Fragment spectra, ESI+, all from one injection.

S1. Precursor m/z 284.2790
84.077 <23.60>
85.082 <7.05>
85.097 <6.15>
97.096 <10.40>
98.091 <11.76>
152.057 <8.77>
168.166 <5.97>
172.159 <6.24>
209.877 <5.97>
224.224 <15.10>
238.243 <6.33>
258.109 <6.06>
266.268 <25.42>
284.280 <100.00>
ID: Mass differences fit H2O to 266.268. Elutes at 559 s.

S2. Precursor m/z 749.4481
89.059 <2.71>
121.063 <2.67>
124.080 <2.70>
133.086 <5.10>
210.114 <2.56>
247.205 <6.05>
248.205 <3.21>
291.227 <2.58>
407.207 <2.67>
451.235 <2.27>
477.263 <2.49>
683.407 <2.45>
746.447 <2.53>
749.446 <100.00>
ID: By mass alone: 133.086 C6H13O3+, 89.059 C4H9O2+. Possible markers: 133.086 (polyethylene glycol unit), 89.059 (polyethylene glycol unit). Elutes at 419 s.

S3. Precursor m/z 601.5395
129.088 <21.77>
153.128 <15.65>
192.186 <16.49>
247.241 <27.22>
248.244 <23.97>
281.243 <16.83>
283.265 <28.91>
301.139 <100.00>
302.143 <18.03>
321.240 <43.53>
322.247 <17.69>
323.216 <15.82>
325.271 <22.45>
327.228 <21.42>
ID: Ion formula probably C36H73O6+. A better scan would help confirm this. Much of the strong signal is not assigned to this ion. Elutes at 437 s.

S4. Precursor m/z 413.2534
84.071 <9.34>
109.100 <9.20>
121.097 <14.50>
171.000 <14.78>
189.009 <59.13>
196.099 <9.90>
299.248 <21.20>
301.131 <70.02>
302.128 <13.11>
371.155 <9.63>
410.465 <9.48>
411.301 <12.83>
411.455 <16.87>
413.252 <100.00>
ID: By mass alone: 121.097 C4H13N2O2+. Elutes at 554 s.

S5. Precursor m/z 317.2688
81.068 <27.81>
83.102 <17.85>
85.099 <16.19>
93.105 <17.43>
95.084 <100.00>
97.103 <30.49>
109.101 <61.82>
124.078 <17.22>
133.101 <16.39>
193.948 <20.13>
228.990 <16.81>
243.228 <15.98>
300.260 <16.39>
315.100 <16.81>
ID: Ion formula probably C18H37O4+. Much of the strong signal is not assigned to this ion. Elutes at 397 s.

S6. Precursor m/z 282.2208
94.066 <10.60>
98.106 <12.09>
106.065 <10.15> = C7H8N+
134.096 <97.75> = C9H12N+
135.100 <21.79>
153.125 <9.85>
164.930 <10.00>
168.055 <9.55>
170.110 <12.39> = C13H14+•
210.125 <12.09>
211.136 <13.43> = C15H17N+•
240.240 <10.60>
242.278 <10.45>
282.221 <100.00> = C20H28N+ (precursor)
ID: Ion formula probably C20H28N+. Confidence 0.66. Elutes at 502 s.
Ranked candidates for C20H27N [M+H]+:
- DBDPA, CC(C)(C)c1ccc(Nc2ccc(C(C)(C)C)cc2)cc1: 0.22
- N-phenyl-4-(2,4,4-trimethylpentan-2-yl)aniline, CC(C)(C)CC(C)(C)c1ccc(Nc2ccccc2)cc1: 0.18
- 4-butyl-N-(4-tert-butylphenyl)aniline, CCCCc1ccc(Nc2ccc(C(C)(C)C)cc2)cc1: 0.03
- not listed: 0.57

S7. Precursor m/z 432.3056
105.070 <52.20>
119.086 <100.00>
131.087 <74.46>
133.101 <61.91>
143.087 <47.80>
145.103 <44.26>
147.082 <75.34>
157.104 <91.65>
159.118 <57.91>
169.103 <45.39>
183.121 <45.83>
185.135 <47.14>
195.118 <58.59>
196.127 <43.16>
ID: By mass alone: 133.101 C10H13+, 119.086 C9H11+, 105.070 C8H9+. Elutes at 551 s.

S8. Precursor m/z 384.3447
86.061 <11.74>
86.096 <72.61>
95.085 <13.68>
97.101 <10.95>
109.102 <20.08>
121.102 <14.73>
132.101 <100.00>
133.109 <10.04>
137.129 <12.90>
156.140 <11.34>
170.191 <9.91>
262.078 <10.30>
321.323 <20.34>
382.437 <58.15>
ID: The ion is C23H46NO3+. A better scan would help confirm this. Elutes at 514 s.

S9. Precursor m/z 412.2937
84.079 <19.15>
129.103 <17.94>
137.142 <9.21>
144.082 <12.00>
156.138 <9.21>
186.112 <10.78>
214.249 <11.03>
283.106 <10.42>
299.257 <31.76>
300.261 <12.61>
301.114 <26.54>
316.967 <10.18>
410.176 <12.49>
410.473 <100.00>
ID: By mass alone: 129.103 C6H13N2O+. Elutes at 528 s.

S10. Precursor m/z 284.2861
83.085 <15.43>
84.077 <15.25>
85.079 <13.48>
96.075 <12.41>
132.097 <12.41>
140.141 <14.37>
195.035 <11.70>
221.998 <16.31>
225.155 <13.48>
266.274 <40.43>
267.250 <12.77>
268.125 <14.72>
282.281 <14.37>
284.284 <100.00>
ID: Mass differences fit H2O to 266.274. By mass alone: 83.085 C6H11+. Elutes at 554 s.

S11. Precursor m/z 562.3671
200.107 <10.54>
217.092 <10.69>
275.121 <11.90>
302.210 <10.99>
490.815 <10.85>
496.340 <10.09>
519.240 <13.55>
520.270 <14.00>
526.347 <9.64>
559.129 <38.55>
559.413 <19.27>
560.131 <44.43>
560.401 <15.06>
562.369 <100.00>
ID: Mass differences fit 2 H2O to 526.347. Elutes at 508 s.

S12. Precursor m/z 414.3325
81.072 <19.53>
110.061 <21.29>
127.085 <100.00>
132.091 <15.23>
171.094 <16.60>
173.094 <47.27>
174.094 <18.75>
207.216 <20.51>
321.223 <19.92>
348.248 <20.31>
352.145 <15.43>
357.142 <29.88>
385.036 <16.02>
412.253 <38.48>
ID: Ion formula probably C22H44N3O4+. A better scan would help confirm this. Much of the strong signal is not assigned to this ion. Elutes at 393 s.

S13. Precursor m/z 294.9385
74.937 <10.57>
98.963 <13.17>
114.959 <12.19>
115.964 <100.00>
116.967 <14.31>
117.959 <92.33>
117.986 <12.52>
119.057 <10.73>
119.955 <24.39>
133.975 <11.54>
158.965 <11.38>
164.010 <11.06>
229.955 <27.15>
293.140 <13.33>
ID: Likely inorganic or metal-containing ion. Confidence 0.65. Elutes at 822 s.

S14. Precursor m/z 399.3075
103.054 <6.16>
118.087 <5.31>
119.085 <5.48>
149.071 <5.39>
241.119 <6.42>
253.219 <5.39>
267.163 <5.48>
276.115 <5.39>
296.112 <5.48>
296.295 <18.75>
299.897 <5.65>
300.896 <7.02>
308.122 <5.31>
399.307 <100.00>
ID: By mass alone: 119.085 C9H11+, 103.054 C8H7+. Elutes at 467 s.

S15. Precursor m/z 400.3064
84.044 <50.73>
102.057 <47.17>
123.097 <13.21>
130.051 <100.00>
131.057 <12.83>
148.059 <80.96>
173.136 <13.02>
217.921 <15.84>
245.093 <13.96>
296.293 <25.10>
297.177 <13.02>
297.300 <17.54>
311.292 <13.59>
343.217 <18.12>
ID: Ion C22H42NO5+, likely [M+H]+ of C22H41NO5; structure open. Much of the strong signal is not assigned to this ion. Elutes at 447 s.

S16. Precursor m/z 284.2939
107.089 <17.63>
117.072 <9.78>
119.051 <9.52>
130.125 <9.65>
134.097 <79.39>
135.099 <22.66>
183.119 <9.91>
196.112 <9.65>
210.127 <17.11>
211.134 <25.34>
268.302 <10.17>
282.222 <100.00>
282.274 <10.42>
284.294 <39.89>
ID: Ion formula probably C18H38NO+. A better scan would help confirm this. Much of the strong signal is not assigned to this ion. Elutes at 501 s.

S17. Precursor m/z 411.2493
94.992 <5.16>
95.086 <10.96> = C7H11+
97.102 <4.60> = C7H13+
109.100 <6.87> = C8H13+
112.999 <86.08> = CH6O4P+
123.117 <5.26> = C9H15+
131.008 <3.30>
137.134 <4.40>
169.026 <60.94> = C4H10O5P+
170.030 <8.80>
187.036 <9.00> = C4H12O6P+
299.258 <100.00> = C18H35O3+
300.261 <13.23>
326.215 <3.10>
ID: Ion C19H40O7P+, likely [M+H]+ of C19H39O7P; structure open. Confidence 0.90. Elutes at 405 s.

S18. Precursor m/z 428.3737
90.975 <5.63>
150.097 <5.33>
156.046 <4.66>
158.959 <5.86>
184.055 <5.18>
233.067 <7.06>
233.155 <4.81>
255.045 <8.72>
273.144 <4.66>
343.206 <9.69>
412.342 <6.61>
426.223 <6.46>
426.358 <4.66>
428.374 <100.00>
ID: Ion formula probably C25H50NO4+. Elutes at 666 s.

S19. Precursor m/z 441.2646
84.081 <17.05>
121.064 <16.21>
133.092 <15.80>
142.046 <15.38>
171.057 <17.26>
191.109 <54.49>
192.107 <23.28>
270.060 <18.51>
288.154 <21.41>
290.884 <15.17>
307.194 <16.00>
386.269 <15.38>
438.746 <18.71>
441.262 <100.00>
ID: By mass alone: 84.081 C5H10N+. Possible markers: 84.081 (lysine or pipecolate immonium). Elutes at 427 s.

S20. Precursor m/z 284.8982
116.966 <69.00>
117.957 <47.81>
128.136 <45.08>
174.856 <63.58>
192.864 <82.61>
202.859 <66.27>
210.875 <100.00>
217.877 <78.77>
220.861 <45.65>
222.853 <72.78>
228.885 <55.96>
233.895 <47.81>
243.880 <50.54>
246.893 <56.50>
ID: Likely inorganic or metal-containing ion. Confidence 0.65. Elutes at 831 s.

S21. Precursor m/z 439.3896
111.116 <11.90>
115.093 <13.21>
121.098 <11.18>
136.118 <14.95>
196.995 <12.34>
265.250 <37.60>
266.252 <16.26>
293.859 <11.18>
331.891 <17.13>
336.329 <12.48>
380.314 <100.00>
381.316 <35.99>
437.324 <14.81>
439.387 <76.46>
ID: Mass differences fit C3H9N to 380.314. By mass alone: 111.116 C8H15+. Elutes at 411 s.

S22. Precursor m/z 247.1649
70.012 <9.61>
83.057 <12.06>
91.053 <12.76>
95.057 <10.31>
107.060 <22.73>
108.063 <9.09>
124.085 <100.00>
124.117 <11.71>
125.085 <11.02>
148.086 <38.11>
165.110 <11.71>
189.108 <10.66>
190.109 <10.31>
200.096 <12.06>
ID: Ion formula probably C11H23N2O4+. Elutes at 557 s.

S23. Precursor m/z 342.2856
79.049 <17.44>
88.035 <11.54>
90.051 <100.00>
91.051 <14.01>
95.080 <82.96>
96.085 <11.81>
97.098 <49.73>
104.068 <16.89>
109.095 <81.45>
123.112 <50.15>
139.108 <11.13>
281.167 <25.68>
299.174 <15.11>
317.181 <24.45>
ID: Unknown. Elutes at 478 s.

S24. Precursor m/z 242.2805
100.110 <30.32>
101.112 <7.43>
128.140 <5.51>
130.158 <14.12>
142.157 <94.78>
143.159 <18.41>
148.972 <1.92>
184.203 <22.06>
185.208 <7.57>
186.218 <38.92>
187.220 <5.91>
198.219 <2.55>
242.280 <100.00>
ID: Mass differences fit C4H8 to 186.218. Elutes at 841 s.

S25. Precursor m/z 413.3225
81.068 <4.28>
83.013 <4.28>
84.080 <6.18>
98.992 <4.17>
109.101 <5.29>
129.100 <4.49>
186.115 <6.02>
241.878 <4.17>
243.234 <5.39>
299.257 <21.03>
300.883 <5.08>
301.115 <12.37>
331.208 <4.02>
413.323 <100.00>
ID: By mass alone: 109.101 C8H13+, 84.080 C5H10N+, 83.013 C4H3O2+. Possible markers: 84.080 (lysine or pipecolate immonium). Elutes at 489 s.

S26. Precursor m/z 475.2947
118.064 <7.53>
120.079 <6.40>
145.103 <8.29>
211.944 <7.34>
251.045 <64.79>
252.052 <12.71>
307.110 <100.00> = C16H20O4P+
308.111 <30.59>
309.117 <8.95>
325.131 <9.32>
363.170 <49.34> = C20H28O4P+
364.173 <16.20>
365.182 <8.76>
419.232 <8.95> = C24H36O4P+
ID: Ion formula probably C28H44O4P+. A better scan would help confirm this. Confidence 0.61. Elutes at 487 s.
Ranked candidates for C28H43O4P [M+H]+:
- CC(C)(C)CC(C)(C)c1ccc(OP(=O)(O)Oc2ccc(C(C)(C)CC(C)(C)C)cc2)cc1: 0.17
- bis(4-tert-butylphenyl) 2-ethylhexyl phosphate, CCCCC(CC)COP(=O)(Oc1ccc(C(C)(C)C)cc1)Oc1ccc(C(C)(C)C)cc1: 0.14
- bis(4-octylphenyl) hydrogen phosphate, CCCCCCCCc1ccc(OP(=O)(O)Oc2ccc(CCCCCCCC)cc2)cc1: 0.03
- not listed: 0.66

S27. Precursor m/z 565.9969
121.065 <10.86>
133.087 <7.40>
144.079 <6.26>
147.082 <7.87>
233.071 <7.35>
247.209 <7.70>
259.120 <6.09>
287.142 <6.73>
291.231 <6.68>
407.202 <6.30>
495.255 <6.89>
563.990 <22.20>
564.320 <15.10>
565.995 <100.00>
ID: By mass alone: 133.087 C6H13O3+. Possible markers: 133.087 (polyethylene glycol unit). Elutes at 417 s.

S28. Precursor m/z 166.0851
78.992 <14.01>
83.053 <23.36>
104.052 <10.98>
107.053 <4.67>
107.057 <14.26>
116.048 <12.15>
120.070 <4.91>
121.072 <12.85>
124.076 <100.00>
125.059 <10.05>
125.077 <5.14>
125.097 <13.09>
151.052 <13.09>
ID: By mass alone: 124.076 C7H10NO+. Elutes at 580 s.

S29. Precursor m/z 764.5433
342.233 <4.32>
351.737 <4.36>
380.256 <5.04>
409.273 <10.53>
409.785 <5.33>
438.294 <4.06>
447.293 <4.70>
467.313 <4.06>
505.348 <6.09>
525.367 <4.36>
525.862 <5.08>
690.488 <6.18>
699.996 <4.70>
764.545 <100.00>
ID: Ion formula probably C40H79NO10P+. Elutes at 739 s.

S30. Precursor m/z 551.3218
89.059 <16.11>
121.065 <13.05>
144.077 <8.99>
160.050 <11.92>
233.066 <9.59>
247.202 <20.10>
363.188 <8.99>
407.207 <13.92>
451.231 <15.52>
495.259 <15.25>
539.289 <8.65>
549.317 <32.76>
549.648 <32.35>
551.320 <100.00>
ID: Mass differences fit C4H8 to 495.259. By mass alone: 121.065 C8H9O+, 89.059 C4H9O2+. Possible markers: 89.059 (polyethylene glycol unit). Elutes at 417 s.

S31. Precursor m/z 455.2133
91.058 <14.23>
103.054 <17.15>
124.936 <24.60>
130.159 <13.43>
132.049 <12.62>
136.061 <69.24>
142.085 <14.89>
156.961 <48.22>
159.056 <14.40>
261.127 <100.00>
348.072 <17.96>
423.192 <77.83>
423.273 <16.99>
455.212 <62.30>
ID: By mass alone: 130.159 C8H20N+, 103.054 C8H7+. Elutes at 406 s.

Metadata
Listed for the study as a whole: Staphylococcus aureus, Staphylococcus haemolyticus, Acinetobacter pittii, Pantoea conspicua
MS platform: maXis
Method: C18 reversed phase, positive mode, maXis Impact
Extract: 50% methanol
Material: bacterial isolate extract
Data set: Metabolome vs Metagenome Project
Tags: Bacteria, ISS
